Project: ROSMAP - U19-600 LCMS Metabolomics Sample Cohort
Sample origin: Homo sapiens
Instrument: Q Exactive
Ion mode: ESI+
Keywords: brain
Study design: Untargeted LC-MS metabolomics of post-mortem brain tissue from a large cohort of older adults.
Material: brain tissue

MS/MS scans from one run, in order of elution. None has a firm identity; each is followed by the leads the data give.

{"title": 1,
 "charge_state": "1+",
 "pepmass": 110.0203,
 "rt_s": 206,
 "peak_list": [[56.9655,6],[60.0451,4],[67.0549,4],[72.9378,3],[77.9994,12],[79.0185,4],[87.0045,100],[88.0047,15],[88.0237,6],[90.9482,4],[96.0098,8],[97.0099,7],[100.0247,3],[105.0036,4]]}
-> Reads as magnesium adduct ion (MgC2H4N3O+). A better scan would help confirm this. (p = 0.89)

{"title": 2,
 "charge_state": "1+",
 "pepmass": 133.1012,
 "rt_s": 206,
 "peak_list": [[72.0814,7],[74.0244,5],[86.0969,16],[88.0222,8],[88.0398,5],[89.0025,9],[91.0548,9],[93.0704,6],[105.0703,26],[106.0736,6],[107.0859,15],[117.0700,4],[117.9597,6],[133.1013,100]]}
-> Mass differences fit C2H4 to 105.0703, C3H6 to 91.0548. Fragments with one fitting formula: 117.0700 C9H9+, 107.0859 C8H11+, 105.0703 C8H9+, 93.0704 C7H9+, 91.0548 C7H7+. Possible markers: 91.0548 (benzyl or tropylium).

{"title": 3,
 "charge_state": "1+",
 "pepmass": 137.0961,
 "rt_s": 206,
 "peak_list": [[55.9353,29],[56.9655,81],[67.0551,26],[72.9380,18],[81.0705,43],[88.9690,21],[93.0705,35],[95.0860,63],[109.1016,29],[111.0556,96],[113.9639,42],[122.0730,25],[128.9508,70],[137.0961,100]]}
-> Likely formula C9H12O ([M+H]+, ion C9H13O+).

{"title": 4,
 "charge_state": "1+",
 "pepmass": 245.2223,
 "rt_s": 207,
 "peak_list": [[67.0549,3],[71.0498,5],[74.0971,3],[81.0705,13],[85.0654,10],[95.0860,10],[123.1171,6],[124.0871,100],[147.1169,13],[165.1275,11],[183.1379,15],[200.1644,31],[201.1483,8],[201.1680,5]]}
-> Mass differences fit C2H7N to 200.1644. Fragments with one fitting formula: 123.1171 C9H15+, 85.0654 C5H9O+.

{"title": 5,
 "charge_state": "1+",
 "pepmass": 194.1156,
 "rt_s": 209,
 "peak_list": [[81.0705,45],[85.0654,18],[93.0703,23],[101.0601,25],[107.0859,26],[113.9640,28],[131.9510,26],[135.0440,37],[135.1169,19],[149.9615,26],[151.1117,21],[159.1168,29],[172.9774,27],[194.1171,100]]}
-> Fragments with one fitting formula: 151.1117 C10H15O+, 135.1169 C10H15+, 101.0601 C5H9O2+, 81.0705 C6H9+.

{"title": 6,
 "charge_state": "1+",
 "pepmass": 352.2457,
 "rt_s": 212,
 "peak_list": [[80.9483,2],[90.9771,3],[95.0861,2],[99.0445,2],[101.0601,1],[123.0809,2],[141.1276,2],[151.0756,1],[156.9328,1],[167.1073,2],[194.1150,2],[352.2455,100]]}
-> Best ion formula, uncertain: C18H35NNaO4+. Another ion of the same compound would help confirm this. (p = 0.84).
Annotated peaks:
  352.2455 C18H35NNaO4+ precursor
  194.1150 C9H17NNaO2+
  167.1073 C10H15O2+
  151.0756 C9H11O2+
  141.1276 C9H17O+
  123.0809 C8H11O+
  101.0601 C5H9O2+
  99.0445 C5H7O2+
  95.0861 C7H11+

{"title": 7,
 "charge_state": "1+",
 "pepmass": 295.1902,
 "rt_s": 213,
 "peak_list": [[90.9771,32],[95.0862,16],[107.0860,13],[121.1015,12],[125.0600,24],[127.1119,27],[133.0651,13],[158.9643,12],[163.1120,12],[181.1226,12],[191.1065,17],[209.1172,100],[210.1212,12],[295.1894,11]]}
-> Likely formula C17H26O4 ([M+H]+, ion C17H27O4+). (p = 0.88).
Annotated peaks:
  295.1894 C17H27O4+ precursor
  209.1172 C12H17O3+ loss of C5H10O
  191.1065 C12H15O2+
  181.1226 C11H17O2+
  163.1120 C11H15O+
  133.0651 C9H9O+
  127.1119 C8H15O+
  125.0600 C7H9O2+
  121.1015 C9H13+
  107.0860 C8H11+
  95.0862 C7H11+

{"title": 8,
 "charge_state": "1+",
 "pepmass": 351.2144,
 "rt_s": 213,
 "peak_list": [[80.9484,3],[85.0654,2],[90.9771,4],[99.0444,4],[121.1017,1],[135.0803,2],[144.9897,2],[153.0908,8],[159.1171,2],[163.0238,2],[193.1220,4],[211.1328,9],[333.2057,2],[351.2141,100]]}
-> Best ion formula, uncertain: C18H32NaO5+. Another ion of the same compound would help confirm this. (p = 0.84).
Annotated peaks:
  351.2141 C18H32NaO5+ precursor
  211.1328 C12H19O3+
  193.1220 C12H17O2+
  159.1171 C12H15+
  153.0908 C9H13O2+
  135.0803 C9H11O+
  121.1017 C9H13+
  99.0444 C5H7O2+
  85.0654 C5H9O+
